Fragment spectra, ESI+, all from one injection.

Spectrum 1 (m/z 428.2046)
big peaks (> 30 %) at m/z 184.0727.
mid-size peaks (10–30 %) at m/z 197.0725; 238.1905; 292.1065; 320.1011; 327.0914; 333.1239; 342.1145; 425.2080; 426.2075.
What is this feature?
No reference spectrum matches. No formula scored well. Retention 2.3 min.

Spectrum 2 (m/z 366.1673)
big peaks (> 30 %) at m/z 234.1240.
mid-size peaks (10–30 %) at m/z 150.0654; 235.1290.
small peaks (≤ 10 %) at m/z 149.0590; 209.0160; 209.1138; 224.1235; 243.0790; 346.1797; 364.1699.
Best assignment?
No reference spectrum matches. Tentative formulas, best first: C17H24N3O6+ (score 0.13, explains 60%). Losses from the precursor: C5H8O4 to 234.1240. Retention 2.5 min.

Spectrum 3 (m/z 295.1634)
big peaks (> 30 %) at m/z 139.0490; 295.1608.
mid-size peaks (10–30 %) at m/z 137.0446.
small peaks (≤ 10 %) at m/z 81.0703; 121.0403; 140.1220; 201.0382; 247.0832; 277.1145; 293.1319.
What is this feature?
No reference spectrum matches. No formula scored well. By mass alone: 81.0703 C6H9+. Retention 2.9 min.

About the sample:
Source: Homo sapiens
Mass spectrometer: maXis
Preparation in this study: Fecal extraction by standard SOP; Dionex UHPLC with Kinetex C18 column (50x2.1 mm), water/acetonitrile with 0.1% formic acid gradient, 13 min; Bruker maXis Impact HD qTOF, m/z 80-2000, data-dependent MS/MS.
Sample metadata: material: feces
Data set: Danone fermentation study
Tags: fecal, fermentation, fermented foods
Repository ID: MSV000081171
